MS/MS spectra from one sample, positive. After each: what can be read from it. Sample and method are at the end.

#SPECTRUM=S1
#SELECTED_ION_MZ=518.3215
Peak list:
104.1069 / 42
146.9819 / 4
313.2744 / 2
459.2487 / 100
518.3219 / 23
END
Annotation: Likely the lipid LPC 16:0 (C24H50NO7P, [M+Na]+). RT 18.7 min.
Fragment ions: 104.1069 C5H14NO+; 459.2487 C21H41NaO7P+; 518.3219 C24H50NNaO7P+ precursor

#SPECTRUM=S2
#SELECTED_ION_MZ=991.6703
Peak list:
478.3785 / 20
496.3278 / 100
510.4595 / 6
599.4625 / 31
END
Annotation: Composition C48H101N2O14P2+; not identified further. This scan alone may not settle the call. RT 18.8 min.

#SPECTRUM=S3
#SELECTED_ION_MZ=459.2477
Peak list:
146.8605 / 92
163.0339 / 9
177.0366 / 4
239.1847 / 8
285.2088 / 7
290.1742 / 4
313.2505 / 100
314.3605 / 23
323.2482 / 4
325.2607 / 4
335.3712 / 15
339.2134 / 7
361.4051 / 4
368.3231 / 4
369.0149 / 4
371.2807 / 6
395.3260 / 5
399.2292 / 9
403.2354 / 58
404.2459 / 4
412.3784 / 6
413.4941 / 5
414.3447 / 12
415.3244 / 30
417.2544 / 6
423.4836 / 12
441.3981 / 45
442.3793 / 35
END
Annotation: Tentative composition C21H41NaO7P+. This scan alone may not settle the call. RT 18.9 min.

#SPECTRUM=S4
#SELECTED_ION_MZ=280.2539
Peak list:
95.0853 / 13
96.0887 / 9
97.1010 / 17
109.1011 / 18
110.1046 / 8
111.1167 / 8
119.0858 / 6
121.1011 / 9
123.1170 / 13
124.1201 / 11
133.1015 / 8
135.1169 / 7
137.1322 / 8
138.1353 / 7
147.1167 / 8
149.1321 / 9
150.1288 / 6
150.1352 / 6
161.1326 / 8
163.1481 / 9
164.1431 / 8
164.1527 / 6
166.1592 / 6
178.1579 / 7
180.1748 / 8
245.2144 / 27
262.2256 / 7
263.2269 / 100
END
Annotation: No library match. No formula scored well. Losses from the precursor: NH3 to 263.2269. RT 18.9 min.

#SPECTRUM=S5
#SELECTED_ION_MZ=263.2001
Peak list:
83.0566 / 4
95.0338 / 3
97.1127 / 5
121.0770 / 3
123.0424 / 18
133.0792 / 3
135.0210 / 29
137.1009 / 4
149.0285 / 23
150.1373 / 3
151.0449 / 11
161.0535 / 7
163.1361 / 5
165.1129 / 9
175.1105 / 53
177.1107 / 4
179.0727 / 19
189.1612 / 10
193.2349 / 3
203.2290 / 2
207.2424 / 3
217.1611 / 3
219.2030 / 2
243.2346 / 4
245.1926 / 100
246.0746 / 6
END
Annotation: Composition C17H27O2+; not identified further. This scan alone may not settle the call. RT 18.9 min.

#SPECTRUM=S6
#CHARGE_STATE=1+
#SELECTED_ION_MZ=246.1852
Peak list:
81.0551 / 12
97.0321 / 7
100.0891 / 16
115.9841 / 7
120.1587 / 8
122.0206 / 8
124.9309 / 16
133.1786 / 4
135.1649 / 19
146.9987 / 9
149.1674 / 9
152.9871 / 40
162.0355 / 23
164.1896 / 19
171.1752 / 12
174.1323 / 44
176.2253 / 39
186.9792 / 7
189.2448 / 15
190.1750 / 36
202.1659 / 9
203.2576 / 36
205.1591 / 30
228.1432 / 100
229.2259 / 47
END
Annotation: Tentative composition C16H24NO+. Much of the strong signal is not assigned to this ion. RT 19.1 min.

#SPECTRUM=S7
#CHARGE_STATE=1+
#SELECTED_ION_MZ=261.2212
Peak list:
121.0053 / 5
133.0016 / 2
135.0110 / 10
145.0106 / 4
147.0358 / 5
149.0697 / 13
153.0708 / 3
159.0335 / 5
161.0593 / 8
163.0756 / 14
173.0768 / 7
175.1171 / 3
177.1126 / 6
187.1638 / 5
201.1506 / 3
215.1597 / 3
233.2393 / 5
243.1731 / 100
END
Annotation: Tentative composition C18H29O+. This scan alone may not settle the call. Much of the strong signal is not assigned to this ion. RT 19.1 min.

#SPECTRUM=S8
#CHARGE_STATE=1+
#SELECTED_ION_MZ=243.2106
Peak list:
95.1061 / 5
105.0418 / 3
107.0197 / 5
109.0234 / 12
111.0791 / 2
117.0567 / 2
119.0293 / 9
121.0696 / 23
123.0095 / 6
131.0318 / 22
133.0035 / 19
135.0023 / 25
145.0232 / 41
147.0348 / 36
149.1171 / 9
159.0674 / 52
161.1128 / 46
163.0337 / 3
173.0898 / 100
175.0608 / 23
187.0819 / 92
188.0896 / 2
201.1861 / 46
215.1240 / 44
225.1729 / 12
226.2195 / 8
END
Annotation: Composition C18H27+; not identified further. This scan alone may not settle the call. Much of the strong signal is not assigned to this ion. RT 19.1 min.

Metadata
Organism: Homo sapiens
MS platform: LTQ Orbitrap Velos
Treatment: MERS-CoV delta4b mutant infection
Time: 7 hours
Method: lipidomics, positive mode
Material: Calu-3 2B4 cells
Study: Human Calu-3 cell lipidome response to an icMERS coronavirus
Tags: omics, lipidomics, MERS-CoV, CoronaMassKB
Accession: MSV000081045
